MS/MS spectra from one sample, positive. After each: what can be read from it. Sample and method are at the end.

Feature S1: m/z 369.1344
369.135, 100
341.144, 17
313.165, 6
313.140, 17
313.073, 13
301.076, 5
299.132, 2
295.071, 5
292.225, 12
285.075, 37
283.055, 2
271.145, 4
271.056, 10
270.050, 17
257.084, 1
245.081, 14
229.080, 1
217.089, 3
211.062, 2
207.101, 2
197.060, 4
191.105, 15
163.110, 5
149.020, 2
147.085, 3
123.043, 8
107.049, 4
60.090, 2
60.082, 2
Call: Composition C21H21O6+; not identified further. A better scan would help confirm this. Retention time: 338 s.

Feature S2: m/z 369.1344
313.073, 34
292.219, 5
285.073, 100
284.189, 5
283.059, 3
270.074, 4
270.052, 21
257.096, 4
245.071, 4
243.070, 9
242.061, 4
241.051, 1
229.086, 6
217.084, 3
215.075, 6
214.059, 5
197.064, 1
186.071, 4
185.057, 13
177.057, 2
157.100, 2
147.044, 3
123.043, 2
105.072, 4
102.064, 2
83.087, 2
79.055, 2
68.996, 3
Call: Best ion formula, uncertain: C21H21O6+. A better scan would help confirm this. Much of the strong signal is not assigned to this ion. Retention time: 335 s.

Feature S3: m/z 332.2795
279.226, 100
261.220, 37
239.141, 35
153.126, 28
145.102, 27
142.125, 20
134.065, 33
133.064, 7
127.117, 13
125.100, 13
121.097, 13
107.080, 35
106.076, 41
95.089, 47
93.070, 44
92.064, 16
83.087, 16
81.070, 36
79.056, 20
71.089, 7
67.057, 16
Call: Likely formula C18H34O4 ([M+NH4]+, ion C18H38NO4+). Retention time: 341 s.

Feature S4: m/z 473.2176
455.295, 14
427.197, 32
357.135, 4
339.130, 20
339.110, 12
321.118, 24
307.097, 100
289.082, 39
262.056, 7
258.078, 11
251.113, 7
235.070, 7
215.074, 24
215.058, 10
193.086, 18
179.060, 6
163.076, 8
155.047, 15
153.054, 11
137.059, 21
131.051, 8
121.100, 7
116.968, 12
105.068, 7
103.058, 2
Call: Best ion formula, uncertain: C26H33O8+. A better scan would help confirm this. Much of the strong signal is not assigned to this ion. Retention time: 340 s.

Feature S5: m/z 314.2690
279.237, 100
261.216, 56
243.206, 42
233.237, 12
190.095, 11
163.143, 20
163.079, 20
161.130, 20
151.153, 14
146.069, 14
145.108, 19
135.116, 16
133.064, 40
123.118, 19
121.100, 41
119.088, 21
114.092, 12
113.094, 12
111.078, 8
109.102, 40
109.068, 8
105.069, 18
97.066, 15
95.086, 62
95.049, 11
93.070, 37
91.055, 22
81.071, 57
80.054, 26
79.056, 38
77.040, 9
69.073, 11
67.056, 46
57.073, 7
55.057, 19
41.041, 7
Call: Composition C18H36NO3+; not identified further. A better scan would help confirm this. Much of the strong signal is not assigned to this ion. Retention time: 337 s.

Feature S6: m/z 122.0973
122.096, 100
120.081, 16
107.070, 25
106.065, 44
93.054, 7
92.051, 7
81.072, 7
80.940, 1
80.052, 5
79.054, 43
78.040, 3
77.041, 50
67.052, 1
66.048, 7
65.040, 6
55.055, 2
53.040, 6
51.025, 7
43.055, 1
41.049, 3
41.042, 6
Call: Composition C8H12N+; not identified further. A better scan would help confirm this. Retention time: 338 s.

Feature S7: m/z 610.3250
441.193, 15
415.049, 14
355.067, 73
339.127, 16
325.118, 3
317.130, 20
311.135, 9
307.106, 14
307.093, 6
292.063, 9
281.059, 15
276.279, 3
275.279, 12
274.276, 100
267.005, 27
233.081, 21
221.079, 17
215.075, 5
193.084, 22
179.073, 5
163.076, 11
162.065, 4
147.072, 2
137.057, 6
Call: Reads as siloxane background ion. A better scan would help confirm this. Retention time: 345 s.

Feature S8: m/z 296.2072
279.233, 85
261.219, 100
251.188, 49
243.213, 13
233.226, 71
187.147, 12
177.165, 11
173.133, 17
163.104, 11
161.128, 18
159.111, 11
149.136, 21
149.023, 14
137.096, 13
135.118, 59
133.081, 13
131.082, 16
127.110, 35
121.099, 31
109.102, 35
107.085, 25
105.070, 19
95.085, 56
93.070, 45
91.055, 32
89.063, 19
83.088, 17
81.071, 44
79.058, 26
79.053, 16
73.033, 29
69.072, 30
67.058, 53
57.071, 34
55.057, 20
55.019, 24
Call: By mass alone: 135.118 C10H15+, 109.102 C8H13+, 105.070 C8H9+, 93.070 C7H9+, 91.055 C7H7+, 81.071 C6H9+, 57.071 C4H9+, 55.019 C3H3O+. Retention time: 336 s.

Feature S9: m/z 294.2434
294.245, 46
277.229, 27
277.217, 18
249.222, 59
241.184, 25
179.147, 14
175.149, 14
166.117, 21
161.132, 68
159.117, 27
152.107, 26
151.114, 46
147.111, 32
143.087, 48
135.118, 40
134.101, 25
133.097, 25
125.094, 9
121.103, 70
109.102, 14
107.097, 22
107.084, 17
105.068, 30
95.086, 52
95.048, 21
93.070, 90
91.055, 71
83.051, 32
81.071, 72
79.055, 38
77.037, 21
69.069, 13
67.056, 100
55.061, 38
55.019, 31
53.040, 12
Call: Tentatively the lipid FA 18:3;O amide (C18H31NO2, [M+H]+). Retention time: 334 s.
Peak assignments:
- 53.040: C4H5+
- 55.019: C3H3O+
- 67.056: C5H7+
- 69.069: C5H9+
- 77.037: C6H5+
- 79.055: C6H7+
- 81.071: C6H9+
- 83.051: C5H7O+
- 91.055: C7H7+
- 93.070: C7H9+
- 95.048: C6H7O+
- 95.086: C7H11+
- 107.084: C8H11+
- 109.102: C8H13+
- 135.118: C10H15+
- 152.107: C9H14NO+
- 159.117: C12H15+
- 161.132: C12H17+
- 175.149: C13H19+
- 249.222: C17H29O+ (CH3NO lost)
- 277.217: C18H29O2+ (NH3 lost)
- 294.245: precursor

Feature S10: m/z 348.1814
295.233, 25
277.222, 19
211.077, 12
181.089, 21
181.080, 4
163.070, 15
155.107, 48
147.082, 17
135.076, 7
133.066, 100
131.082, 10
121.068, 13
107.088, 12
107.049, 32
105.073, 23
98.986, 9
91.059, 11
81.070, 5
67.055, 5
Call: Composition C19H26NO5+; not identified further. A better scan would help confirm this. Retention time: 338 s.
Peak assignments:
- 67.055: C5H7+
- 81.070: C6H9+
- 107.049: C7H7O+
- 133.066: C9H9O+
- 147.082: C10H11O+
- 155.107: C9H15O2+

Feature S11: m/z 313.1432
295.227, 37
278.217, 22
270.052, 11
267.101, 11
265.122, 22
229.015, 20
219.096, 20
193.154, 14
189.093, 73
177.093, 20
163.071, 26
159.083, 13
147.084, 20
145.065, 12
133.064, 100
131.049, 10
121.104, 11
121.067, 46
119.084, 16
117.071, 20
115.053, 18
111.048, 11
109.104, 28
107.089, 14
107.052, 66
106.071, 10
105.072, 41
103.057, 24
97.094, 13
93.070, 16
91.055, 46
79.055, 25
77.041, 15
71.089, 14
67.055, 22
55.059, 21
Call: Likely formula C19H20O4 ([M+H]+, ion C19H21O4+). Much of the strong signal is not assigned to this ion. Retention time: 337 s.

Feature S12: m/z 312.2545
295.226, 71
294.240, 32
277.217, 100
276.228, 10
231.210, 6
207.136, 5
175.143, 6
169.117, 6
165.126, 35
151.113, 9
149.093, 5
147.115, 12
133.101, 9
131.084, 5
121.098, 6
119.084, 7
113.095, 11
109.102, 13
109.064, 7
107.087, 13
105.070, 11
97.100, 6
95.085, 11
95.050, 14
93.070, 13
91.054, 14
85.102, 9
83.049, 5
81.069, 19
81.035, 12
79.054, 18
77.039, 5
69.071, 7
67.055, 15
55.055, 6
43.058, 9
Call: Likely formula C18H30O3 ([M+NH4]+, ion C18H34NO3+). Retention time: 343 s.
Peak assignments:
- 55.055: C4H7+
- 67.055: C5H7+
- 69.071: C5H9+
- 77.039: C6H5+
- 79.054: C6H7+
- 81.035: C5H5O+
- 81.069: C6H9+
- 83.049: C5H7O+
- 85.102: C6H13+
- 91.054: C7H7+
- 93.070: C7H9+
- 95.050: C6H7O+
- 95.085: C7H11+
- 97.100: C7H13+
- 105.070: C8H9+
- 107.087: C8H11+
- 109.064: C7H9O+
- 109.102: C8H13+
- 113.095: C7H13O+
- 131.084: C10H11+
- 133.101: C10H13+
- 151.113: C10H15O+
- 231.210: C17H27+ (CH7NO3 lost)
- 277.217: C18H29O2+ (H2O + NH3 lost)
- 295.226: C18H31O3+ (NH3 lost)
Possible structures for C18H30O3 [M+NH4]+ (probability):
- 8-(5-hexylfuran-2-yl)octanoic acid, CCCCCCc1ccc(CCCCCCCC(=O)O)o1: 0.42
- 5-pentyl-2-furannonanoic acid, CCCCCc1ccc(CCCCCCCCC(=O)O)o1: 0.04
- none of these: 0.54

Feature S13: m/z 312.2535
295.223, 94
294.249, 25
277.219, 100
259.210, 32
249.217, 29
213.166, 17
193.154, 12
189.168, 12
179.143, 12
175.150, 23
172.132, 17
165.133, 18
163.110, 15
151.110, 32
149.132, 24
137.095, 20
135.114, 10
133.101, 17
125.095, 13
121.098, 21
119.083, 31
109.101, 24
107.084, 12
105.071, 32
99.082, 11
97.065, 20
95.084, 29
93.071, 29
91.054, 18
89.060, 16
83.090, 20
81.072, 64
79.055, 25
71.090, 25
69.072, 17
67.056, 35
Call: Composition C18H34NO3+; not identified further. A better scan would help confirm this. Retention time: 350 s.

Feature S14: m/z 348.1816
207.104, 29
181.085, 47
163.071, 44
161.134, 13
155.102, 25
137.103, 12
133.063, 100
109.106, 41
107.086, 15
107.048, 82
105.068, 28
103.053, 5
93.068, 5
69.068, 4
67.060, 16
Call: Composition C19H26NO5+; not identified further. A better scan would help confirm this. Retention time: 341 s.

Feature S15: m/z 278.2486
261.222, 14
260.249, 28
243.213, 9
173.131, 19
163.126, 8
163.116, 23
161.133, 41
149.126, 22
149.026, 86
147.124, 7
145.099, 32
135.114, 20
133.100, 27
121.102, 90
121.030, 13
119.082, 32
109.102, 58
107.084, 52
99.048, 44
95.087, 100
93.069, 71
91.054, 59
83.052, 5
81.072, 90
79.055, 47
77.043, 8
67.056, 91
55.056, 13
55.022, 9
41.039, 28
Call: Composition C18H32NO+; not identified further. A better scan would help confirm this. Retention time: 335 s.

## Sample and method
MS platform: TripleTOF 5600
Run type: pooled QC
Method: positive mode, TripleTOF 5600
Dataset: Nitrogen deposition soil samples
